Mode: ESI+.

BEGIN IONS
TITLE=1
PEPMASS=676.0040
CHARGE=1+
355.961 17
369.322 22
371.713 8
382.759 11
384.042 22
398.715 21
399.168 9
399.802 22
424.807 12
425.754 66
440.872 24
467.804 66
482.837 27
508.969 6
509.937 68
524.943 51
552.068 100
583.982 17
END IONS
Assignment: Reads as inorganic or metal-containing ion. RT = 51.9 min

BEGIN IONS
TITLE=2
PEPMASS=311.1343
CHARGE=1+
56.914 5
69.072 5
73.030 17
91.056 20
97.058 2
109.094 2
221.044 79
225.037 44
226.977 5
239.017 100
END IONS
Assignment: Reads as siloxane background ion. A better scan would help confirm this. RT = 51.9 min

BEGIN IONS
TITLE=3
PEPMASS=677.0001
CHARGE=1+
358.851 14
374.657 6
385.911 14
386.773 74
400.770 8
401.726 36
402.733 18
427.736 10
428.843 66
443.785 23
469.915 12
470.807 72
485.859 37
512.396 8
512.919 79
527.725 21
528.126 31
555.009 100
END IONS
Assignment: Reads as inorganic or metal-containing ion. RT = 51.9 min

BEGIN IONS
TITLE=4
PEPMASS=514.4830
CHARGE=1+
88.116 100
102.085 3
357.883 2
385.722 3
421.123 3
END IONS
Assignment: The ion is C31H64NO4+. A better scan would help confirm this. Some main peaks are unassigned, so the spectrum may be mixed. RT = 51.9 min

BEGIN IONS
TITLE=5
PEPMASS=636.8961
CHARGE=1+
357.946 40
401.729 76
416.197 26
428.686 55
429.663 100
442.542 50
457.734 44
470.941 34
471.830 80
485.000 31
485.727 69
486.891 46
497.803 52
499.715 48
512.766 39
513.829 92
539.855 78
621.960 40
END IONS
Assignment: Reads as inorganic or metal-containing ion. RT = 51.9 min

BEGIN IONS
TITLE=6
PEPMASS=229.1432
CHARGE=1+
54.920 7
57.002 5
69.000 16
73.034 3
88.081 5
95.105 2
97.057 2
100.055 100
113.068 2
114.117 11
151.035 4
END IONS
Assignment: Ion formula probably C12H21O4+. Another ion of the same compound would help confirm this. Some main peaks are unassigned, so the spectrum may be mixed. RT = 51.9 min

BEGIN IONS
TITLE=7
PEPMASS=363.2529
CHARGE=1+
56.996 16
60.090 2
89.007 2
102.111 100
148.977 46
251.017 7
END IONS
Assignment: Ion formula probably C22H35O4+. A better scan would help confirm this. Some main peaks are unassigned, so the spectrum may be mixed. RT = 51.9 min

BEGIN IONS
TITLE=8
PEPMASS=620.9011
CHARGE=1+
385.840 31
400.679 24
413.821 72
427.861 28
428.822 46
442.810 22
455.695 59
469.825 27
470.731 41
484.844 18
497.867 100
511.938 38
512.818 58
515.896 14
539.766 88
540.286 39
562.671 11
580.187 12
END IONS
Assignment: Reads as inorganic or metal-containing ion. RT = 51.9 min

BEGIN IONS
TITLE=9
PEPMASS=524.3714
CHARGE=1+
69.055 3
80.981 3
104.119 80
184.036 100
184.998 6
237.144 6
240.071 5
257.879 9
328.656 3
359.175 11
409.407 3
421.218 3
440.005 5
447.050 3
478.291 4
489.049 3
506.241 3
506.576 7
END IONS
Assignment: Ion formula probably C26H55NO7P+. Likely class: Glycerophospholipids. RT = 51.9 min

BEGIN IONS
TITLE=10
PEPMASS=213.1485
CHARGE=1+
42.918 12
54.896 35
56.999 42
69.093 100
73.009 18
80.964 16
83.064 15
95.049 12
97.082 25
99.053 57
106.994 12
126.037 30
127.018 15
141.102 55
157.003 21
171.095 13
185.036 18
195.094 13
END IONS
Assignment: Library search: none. Formula: undetermined. RT = 51.9 min

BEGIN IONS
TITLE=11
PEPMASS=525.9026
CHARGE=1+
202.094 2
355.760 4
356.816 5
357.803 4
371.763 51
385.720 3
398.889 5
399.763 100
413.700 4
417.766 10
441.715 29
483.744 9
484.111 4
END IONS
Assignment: Reads as inorganic or metal-containing ion. RT = 51.9 min

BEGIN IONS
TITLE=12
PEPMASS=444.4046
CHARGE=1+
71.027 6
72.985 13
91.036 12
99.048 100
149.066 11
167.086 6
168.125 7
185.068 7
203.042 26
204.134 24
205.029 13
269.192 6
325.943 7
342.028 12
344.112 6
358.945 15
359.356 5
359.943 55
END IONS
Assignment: Ion formula probably C26H54NO4+. Some main peaks are unassigned, so the spectrum may be mixed. RT = 51.9 min

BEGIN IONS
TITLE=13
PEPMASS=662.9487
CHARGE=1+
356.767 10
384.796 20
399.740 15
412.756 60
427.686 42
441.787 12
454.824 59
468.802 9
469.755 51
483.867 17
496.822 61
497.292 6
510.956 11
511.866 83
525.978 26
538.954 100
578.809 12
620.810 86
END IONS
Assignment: Reads as inorganic or metal-containing ion. RT = 52.0 min

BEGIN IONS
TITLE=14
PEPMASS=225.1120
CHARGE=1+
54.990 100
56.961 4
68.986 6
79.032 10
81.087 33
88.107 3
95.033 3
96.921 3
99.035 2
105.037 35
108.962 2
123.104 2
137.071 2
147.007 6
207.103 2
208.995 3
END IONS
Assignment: The ion is C12H17O4+. A better scan would help confirm this. Some main peaks are unassigned, so the spectrum may be mixed. RT = 52.0 min

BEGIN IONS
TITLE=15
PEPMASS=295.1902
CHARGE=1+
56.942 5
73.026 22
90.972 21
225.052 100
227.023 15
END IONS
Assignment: Reads as siloxane background ion. A better scan would help confirm this. RT = 52.0 min

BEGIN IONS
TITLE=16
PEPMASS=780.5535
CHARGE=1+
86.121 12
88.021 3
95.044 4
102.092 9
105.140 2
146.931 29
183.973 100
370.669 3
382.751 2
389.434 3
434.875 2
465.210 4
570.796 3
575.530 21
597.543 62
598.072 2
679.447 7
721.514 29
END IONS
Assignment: Assigned ions: 721.514 C42H74O7P+, 597.543 C37H73O5+, 102.092 C5H12NO+. Ion formula probably C44H79NO8P+. RT = 52.0 min

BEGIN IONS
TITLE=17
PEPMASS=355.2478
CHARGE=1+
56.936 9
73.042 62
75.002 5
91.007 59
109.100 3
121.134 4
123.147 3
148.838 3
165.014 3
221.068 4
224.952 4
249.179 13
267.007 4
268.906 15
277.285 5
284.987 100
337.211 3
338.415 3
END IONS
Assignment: Reads as siloxane background ion. A better scan would help confirm this. RT = 52.0 min

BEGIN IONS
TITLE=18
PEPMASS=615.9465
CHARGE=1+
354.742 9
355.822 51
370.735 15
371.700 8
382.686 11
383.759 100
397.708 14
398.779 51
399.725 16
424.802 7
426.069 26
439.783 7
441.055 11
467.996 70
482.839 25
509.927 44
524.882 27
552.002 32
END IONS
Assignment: Reads as inorganic or metal-containing ion. RT = 52.0 min

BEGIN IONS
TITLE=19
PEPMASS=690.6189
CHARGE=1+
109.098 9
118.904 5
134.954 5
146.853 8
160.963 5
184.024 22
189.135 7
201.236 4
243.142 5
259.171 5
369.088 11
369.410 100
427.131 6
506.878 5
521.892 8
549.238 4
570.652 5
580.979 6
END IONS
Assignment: Ion formula probably C47H80NO2+. RT = 52.0 min

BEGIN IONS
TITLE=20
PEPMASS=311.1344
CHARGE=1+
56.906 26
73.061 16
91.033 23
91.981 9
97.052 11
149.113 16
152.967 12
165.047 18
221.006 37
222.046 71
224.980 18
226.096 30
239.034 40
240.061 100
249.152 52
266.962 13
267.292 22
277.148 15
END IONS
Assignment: Reads as siloxane background ion. A better scan would help confirm this. RT = 52.0 min

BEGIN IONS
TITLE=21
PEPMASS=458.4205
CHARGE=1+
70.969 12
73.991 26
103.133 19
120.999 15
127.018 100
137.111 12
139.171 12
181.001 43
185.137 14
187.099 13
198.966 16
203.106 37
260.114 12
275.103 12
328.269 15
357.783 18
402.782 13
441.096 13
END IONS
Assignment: Ion formula probably C27H56NO4+. Some main peaks are unassigned, so the spectrum may be mixed. RT = 52.0 min

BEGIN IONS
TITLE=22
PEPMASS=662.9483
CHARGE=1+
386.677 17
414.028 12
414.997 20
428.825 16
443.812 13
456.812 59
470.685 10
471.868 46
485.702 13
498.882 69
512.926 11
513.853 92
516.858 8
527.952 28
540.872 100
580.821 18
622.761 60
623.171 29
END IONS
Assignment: Reads as inorganic or metal-containing ion. RT = 52.0 min

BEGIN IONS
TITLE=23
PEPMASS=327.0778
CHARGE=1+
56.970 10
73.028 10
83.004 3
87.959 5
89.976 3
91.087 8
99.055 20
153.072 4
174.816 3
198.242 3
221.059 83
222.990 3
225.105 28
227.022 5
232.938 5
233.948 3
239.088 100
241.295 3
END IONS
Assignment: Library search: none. Formula: undetermined. RT = 52.0 min

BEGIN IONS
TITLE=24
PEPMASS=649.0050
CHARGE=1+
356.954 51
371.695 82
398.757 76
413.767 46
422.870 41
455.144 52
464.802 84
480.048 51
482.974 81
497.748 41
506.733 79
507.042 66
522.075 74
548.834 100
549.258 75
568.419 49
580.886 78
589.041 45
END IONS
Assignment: Reads as inorganic or metal-containing ion. RT = 52.0 min

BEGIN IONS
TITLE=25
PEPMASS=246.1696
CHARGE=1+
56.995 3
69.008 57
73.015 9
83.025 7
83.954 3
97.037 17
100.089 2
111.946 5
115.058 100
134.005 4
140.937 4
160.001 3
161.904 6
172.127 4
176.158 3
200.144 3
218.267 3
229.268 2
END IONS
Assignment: Ion formula probably C12H24NO4+. Some main peaks are unassigned, so the spectrum may be mixed. RT = 52.0 min

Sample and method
Species: Homo sapiens
Instrument: Orbitrap Eclipse
Study design: Lipidomics of NIST SRM 1950 reference plasma was used to test a capillary LC/nanoelectrospray method on an Orbitrap Tribrid instrument. MS/MS acquisition in the Orbitrap analyzer was compared with acquisition in the quadrupole linear ion trap (QLT), each in triplicate.
Material: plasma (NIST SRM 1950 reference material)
Method: MS/MS in quadrupole linear ion trap
Dataset: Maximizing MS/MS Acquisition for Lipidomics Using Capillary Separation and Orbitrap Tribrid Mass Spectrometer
